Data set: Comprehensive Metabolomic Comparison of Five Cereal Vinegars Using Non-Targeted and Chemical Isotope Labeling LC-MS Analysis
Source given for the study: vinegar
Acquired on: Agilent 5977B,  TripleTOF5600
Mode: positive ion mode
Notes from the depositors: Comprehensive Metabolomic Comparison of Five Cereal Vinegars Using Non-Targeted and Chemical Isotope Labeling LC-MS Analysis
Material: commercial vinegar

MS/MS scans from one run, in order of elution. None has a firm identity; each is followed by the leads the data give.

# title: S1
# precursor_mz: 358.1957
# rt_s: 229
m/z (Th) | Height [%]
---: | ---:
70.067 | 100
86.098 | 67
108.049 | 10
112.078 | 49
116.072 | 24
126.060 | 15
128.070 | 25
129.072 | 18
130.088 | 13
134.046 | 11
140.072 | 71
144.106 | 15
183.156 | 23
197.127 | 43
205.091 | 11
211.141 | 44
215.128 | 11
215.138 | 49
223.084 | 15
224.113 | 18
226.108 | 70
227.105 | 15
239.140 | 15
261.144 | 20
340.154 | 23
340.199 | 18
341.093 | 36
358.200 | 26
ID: The ion is C16H28N3O6+.

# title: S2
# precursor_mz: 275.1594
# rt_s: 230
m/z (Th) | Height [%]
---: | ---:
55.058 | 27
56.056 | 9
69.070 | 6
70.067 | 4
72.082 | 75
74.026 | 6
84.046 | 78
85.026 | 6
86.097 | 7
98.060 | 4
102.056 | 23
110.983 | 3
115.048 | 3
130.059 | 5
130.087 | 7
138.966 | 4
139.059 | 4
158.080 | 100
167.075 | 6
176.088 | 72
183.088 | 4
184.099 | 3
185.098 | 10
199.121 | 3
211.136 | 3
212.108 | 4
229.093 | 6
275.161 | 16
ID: Precursor loses C8H13NO5 to 72.082. By mass alone: 130.087 C6H12NO2+, 102.056 C4H8NO2+, 86.097 C5H12N+, 72.082 C4H10N+, 69.070 C5H9+.

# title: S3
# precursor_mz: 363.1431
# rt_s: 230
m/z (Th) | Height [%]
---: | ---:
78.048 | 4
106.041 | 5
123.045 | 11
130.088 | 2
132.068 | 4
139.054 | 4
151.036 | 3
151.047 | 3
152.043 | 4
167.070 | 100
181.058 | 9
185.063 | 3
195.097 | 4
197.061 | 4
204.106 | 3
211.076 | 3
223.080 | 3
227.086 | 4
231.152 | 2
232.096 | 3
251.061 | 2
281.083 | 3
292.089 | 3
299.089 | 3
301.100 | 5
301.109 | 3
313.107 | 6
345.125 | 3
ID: Ion C19H23O7+, likely [M+H]+ of C19H22O7; structure open. (p = 0.82).
Peak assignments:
  313.107 C18H17O5+ (CH6O2 lost)
  167.070 C9H11O3+ (C10H12O4 lost)
  139.054 C11H7+
  123.045 C7H7O2+

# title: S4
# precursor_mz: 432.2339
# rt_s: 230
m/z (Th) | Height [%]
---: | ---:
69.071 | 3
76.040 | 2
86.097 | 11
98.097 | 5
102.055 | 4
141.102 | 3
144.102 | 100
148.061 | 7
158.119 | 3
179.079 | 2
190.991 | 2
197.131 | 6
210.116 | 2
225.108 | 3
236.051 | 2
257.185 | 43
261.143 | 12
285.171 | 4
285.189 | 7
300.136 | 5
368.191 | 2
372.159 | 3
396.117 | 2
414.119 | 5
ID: By mass alone: 98.097 C6H12N+, 86.097 C5H12N+.

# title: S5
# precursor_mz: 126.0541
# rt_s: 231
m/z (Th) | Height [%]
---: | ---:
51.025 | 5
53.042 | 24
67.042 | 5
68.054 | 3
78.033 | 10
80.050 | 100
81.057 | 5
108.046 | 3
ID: Ion C6H8NO2+, likely [M+H]+ of C6H7NO2; structure open. (p = 0.85).
Peak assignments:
  80.050 C5H6N+ (CH2O2 lost)

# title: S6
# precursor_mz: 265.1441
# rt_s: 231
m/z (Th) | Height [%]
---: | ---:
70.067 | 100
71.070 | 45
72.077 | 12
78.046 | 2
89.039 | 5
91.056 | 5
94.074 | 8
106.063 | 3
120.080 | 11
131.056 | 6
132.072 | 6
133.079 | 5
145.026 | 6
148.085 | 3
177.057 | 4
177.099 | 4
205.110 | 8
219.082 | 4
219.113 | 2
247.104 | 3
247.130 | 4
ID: By mass alone: 89.039 C7H5+.

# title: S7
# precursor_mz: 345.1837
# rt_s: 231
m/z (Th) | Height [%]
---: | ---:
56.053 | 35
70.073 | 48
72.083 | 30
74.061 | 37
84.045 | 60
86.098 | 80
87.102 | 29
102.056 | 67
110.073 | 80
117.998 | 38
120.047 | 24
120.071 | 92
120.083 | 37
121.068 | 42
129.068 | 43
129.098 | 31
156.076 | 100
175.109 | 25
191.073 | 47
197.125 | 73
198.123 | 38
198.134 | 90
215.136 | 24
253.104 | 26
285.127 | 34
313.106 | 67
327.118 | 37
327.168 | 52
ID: Best ion formula, uncertain: C15H26N3O6+. The selected precursor is its M+1 isotope peak.

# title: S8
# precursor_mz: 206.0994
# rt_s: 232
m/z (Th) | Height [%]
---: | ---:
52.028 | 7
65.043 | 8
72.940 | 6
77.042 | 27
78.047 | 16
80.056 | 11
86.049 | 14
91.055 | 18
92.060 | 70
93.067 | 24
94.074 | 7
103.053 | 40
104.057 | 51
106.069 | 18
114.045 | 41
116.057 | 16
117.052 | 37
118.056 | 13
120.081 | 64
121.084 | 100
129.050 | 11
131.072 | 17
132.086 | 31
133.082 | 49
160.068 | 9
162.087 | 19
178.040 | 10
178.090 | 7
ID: The ion is C11H13N2O2+. The selected precursor is its M+1 isotope peak.

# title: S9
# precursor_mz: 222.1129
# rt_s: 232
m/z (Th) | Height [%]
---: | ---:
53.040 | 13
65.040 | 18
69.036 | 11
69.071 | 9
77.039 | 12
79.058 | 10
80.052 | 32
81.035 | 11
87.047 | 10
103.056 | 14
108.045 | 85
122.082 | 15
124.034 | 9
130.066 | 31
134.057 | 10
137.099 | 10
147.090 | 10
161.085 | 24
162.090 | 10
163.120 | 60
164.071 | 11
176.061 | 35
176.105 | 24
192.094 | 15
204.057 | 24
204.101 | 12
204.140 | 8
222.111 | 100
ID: Best ion formula, uncertain: C12H16NO3+.

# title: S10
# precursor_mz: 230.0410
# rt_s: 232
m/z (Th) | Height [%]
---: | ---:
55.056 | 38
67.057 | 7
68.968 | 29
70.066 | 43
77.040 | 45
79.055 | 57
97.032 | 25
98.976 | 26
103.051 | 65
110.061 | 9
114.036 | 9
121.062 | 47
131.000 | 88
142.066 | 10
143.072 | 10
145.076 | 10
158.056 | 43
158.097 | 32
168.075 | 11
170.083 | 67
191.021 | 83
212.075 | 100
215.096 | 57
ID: Best ion formula, uncertain: C10H9NNaO4+. Another ion of the same compound would help confirm this.

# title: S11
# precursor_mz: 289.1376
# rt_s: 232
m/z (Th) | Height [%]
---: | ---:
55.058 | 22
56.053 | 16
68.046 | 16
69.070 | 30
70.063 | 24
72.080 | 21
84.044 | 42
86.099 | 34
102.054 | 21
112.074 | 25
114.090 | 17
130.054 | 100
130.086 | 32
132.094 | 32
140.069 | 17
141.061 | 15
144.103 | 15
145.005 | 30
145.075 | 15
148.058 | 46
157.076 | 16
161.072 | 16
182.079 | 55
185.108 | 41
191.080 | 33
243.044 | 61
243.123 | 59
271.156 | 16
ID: By mass alone: 157.076 C10H9N2+, 144.103 C7H14NO2+, 84.044 C4H6NO+, 69.070 C5H9+. Commonly read as 84.044 (glutamate or glutamine fragment), though other structures fit.

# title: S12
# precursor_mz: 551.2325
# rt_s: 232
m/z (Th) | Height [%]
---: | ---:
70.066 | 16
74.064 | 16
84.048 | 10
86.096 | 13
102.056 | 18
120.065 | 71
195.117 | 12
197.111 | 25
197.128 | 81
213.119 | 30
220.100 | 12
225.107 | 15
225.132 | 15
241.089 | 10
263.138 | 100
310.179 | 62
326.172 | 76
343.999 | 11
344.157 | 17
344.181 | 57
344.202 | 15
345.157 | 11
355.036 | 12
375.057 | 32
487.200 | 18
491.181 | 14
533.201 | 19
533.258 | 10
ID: By mass alone: 120.065 C4H10NO3+, 86.096 C5H12N+, 70.066 C4H8N+. Commonly read as 70.066 (proline immonium), though other structures fit.

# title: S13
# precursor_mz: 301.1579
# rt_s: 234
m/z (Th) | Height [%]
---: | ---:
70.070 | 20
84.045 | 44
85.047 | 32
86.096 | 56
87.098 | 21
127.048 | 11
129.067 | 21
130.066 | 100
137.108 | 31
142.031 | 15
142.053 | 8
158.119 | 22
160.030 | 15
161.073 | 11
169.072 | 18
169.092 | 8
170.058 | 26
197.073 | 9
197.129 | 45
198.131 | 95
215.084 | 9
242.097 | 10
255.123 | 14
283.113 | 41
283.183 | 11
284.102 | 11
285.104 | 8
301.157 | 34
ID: Best ion formula, uncertain: C13H22N3O5+. The selected precursor is its M+1 isotope peak.

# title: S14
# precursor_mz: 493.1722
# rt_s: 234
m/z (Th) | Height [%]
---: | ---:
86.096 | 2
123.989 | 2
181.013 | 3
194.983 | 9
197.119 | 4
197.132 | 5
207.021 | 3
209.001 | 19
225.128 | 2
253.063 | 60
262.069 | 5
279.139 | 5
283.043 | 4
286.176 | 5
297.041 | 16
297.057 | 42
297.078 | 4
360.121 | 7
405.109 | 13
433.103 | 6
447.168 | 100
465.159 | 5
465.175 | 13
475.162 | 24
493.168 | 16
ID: Precursor loses H2O to 475.162, CH2O2 to 447.168.

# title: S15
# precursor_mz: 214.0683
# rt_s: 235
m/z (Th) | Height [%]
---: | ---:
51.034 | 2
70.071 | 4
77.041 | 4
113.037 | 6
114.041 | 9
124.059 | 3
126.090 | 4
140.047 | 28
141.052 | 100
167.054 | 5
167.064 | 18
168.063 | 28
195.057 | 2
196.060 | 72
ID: The ion is C12H9N2O2+. The selected precursor is its M+1 isotope peak.

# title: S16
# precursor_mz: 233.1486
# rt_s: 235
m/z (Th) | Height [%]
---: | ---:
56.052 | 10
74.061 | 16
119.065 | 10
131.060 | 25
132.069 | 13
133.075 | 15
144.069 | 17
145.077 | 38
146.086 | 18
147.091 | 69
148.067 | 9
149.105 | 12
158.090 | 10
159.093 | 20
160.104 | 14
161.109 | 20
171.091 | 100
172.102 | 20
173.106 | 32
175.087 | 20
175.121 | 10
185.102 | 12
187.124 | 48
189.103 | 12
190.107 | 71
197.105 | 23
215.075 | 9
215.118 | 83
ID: Best ion formula, uncertain: C10H21N2O4+. This spectrum alone may not be enough to confirm it.

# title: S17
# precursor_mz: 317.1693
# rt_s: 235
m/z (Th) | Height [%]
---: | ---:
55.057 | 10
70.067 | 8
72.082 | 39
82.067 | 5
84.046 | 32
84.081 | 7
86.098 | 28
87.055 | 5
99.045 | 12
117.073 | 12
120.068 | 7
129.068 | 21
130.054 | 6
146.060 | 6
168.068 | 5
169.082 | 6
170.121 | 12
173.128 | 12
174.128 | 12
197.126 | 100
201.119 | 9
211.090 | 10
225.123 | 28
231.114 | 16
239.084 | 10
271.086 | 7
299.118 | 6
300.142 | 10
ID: By mass alone: 174.128 C12H16N+, 87.055 C3H7N2O+, 84.081 C5H10N+.

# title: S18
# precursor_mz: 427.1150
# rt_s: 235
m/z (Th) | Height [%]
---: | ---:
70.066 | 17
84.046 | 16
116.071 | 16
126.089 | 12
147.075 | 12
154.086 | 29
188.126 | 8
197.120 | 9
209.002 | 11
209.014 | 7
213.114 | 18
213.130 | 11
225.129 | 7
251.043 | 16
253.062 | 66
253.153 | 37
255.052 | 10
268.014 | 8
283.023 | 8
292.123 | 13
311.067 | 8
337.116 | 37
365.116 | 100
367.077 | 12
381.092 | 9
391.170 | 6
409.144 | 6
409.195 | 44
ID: By mass alone: 116.071 C5H10NO2+, 70.066 C4H8N+. Commonly read as 70.066 (proline immonium), though other structures fit.

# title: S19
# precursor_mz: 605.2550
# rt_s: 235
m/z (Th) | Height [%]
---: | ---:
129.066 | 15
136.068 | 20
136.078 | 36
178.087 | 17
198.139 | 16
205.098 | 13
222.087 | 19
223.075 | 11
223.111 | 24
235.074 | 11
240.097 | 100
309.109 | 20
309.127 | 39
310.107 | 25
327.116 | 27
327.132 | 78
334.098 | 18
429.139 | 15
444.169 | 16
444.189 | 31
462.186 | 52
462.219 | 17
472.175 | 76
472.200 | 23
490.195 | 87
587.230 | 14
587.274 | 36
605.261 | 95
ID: By mass alone: 129.066 C5H9N2O2+.
